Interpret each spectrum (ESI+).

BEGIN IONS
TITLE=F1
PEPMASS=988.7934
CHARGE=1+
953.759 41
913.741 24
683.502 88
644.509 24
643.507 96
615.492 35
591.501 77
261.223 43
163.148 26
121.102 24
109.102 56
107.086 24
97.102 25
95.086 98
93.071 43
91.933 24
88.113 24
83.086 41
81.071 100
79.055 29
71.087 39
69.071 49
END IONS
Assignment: Losses from the precursor: H2O + NH3 to 953.759. Small ions: 121.102 C9H13+, 109.102 C8H13+, 107.086 C8H11+, 97.102 C7H13+, 95.086 C7H11+, 93.071 C7H9+, 88.113 C5H14N+, 83.086 C6H11+, 81.071 C6H9+, 79.055 C6H7+, 71.087 C5H11+, 69.071 C5H9+. RT = 14.2 min

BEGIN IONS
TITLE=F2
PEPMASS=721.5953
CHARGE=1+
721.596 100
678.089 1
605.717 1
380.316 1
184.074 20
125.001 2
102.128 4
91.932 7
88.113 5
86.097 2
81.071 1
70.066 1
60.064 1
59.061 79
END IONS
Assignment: Ion formula C42H82NaO7+; adduct and structure open. Another ion of the same compound would help confirm this. RT = 14.2 min

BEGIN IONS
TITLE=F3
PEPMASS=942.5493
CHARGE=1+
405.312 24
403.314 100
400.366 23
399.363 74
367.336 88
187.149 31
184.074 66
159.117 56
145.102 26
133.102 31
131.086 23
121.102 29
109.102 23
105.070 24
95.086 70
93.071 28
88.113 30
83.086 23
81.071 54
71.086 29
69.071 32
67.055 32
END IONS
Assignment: Small ions: 133.102 C10H13+, 131.086 C10H11+, 121.102 C9H13+, 109.102 C8H13+, 105.070 C8H9+, 95.086 C7H11+, 93.071 C7H9+, 88.113 C5H14N+, 83.086 C6H11+, 81.071 C6H9+, 71.086 C5H11+, 69.071 C5H9+, 67.055 C5H7+. RT = 14.2 min

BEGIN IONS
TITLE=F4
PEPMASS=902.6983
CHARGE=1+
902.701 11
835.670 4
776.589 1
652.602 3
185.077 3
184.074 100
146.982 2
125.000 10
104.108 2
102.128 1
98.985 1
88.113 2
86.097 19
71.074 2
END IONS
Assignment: C54H97NO7P+; most likely C54H96NO7P as [M+H]+. No structure assigned. RT = 14.2 min.
Peaks: m/z 86.097 C5H12N+; m/z 125.000 C2H6O4P+; m/z 184.074 C5H15NO4P+; m/z 902.701 C54H97NO7P+ (precursor)

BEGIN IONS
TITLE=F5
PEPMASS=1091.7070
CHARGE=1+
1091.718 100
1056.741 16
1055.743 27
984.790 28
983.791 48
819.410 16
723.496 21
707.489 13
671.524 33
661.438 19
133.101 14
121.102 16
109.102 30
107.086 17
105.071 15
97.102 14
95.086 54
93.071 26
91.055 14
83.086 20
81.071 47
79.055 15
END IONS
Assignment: Small ions: 121.102 C9H13+, 109.102 C8H13+, 107.086 C8H11+, 105.071 C8H9+, 97.102 C7H13+, 95.086 C7H11+, 93.071 C7H9+, 91.055 C7H7+, 83.086 C6H11+, 81.071 C6H9+, 79.055 C6H7+. RT = 14.3 min

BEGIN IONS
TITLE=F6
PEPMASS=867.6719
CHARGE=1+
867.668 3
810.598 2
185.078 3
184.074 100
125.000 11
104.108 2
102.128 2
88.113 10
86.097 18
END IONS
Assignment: Small ions: 88.113 C5H14N+, 86.097 C5H12N+. RT = 14.3 min

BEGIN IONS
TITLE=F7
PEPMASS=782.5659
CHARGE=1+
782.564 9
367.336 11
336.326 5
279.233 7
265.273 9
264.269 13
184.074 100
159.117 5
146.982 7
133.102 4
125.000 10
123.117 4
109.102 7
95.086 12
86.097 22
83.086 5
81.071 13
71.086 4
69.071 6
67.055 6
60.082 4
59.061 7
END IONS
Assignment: C44H81NO8P+; most likely C44H82NO9P as [M+H-H2O]+. No structure assigned. Likely class: Glycerophospholipids. RT = 14.3 min.
Peaks: m/z 60.082 C3H10N+; m/z 67.055 C5H7+; m/z 69.071 C5H9+; m/z 71.086 C5H11+; m/z 81.071 C6H9+; m/z 83.086 C6H11+; m/z 86.097 C5H12N+; m/z 95.086 C7H11+; m/z 109.102 C8H13+; m/z 123.117 C9H15+; m/z 125.000 C2H6O4P+; m/z 133.102 C10H13+; m/z 159.117 C12H15+; m/z 184.074 C5H15NO4P+; m/z 264.269 C18H34N+; m/z 279.233 C18H31O2+; m/z 336.326 C22H42NO+; m/z 367.336 C27H43+

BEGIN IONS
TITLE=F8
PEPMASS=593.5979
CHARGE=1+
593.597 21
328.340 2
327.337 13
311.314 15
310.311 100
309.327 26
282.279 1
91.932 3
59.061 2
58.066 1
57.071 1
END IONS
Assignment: [M+H]+ of C38H76N2O2; probably CCCCCCCCCCCCCCCCCC(=O)NCCNC(=O)CCCCCCCCCCCCCCCCC or a near isomer. Likely class: Fatty Acyls. RT = 14.3 min.
Peaks: m/z 309.327 C20H41N2+; m/z 310.311 C20H40NO+; m/z 327.337 C20H43N2O+; m/z 593.597 C38H77N2O2+ (precursor)
Ranked candidates for C38H76N2O2 [M+H]+: CCCCCCCCCCCCCCCCCC(=O)NCCNC(=O)CCCCCCCCCCCCCCCCC, p=75%; not listed, p=25%

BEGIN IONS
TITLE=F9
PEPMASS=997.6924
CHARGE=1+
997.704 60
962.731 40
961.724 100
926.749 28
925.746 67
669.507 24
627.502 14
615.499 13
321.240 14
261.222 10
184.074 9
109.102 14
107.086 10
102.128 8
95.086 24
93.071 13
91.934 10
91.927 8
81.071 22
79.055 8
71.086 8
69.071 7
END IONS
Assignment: Losses from the precursor: HCl to 961.724. Small ions: 109.102 C8H13+, 107.086 C8H11+, 102.128 C6H16N+, 95.086 C7H11+, 93.071 C7H9+, 81.071 C6H9+, 79.055 C6H7+, 71.086 C5H11+, 69.071 C5H9+. RT = 14.3 min

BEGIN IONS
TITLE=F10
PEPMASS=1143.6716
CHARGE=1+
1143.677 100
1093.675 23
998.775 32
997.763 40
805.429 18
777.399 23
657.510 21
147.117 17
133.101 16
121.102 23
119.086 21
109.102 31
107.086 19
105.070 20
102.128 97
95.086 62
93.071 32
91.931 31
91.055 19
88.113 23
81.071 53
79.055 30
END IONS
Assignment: Small ions: 147.117 C11H15+, 121.102 C9H13+, 119.086 C9H11+, 109.102 C8H13+, 107.086 C8H11+, 105.070 C8H9+, 102.128 C6H16N+, 95.086 C7H11+, 93.071 C7H9+, 91.055 C7H7+, 88.113 C5H14N+, 81.071 C6H9+, 79.055 C6H7+. RT = 14.3 min

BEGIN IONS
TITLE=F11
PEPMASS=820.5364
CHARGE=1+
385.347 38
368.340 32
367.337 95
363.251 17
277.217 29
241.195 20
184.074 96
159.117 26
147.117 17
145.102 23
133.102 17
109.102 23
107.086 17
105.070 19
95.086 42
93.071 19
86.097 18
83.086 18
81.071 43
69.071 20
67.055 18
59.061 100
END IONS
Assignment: Small ions: 133.102 C10H13+, 109.102 C8H13+, 107.086 C8H11+, 105.070 C8H9+, 95.086 C7H11+, 93.071 C7H9+, 86.097 C5H12N+, 83.086 C6H11+, 81.071 C6H9+, 69.071 C5H9+, 67.055 C5H7+, 59.061 C2H7N2+. RT = 14.3 min

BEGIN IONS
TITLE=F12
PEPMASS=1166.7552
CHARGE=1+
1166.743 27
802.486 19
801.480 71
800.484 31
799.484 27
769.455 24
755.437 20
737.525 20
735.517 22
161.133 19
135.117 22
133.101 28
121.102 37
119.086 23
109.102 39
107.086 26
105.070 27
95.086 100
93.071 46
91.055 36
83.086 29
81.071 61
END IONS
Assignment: Small ions: 121.102 C9H13+, 119.086 C9H11+, 109.102 C8H13+, 107.086 C8H11+, 105.070 C8H9+, 95.086 C7H11+, 93.071 C7H9+, 91.055 C7H7+, 83.086 C6H11+, 81.071 C6H9+. RT = 14.3 min

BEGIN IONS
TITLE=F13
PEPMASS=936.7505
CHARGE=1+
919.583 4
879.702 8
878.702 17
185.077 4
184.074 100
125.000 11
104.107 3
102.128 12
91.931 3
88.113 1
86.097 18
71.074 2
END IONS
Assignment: Small ions: 102.128 C6H16N+, 86.097 C5H12N+. RT = 14.3 min

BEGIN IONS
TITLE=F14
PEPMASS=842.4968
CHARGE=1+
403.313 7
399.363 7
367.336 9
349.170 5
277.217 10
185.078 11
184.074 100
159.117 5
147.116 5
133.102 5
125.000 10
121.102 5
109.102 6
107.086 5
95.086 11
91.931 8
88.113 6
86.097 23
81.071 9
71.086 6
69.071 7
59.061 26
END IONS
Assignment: Small ions: 121.102 C9H13+, 109.102 C8H13+, 95.086 C7H11+, 88.113 C5H14N+, 86.097 C5H12N+, 81.071 C6H9+, 71.086 C5H11+, 69.071 C5H9+, 59.061 C2H7N2+. RT = 14.3 min

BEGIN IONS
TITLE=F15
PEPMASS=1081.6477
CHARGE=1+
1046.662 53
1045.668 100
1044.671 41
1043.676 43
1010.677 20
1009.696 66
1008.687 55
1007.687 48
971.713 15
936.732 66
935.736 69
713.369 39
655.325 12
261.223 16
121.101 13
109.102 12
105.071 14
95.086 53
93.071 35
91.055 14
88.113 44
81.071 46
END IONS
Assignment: Small ions: 109.102 C8H13+, 105.071 C8H9+, 95.086 C7H11+, 93.071 C7H9+, 91.055 C7H7+, 88.113 C5H14N+, 81.071 C6H9+. RT = 14.3 min

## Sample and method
Organism or sample type: Homo sapiens
MS platform: Q-Exactive
Preparation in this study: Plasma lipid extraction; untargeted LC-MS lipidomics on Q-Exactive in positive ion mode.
Material: plasma
Method: positive mode LC-MS, Q-Exactive
Clinical group: early-stage lung cancer
Title: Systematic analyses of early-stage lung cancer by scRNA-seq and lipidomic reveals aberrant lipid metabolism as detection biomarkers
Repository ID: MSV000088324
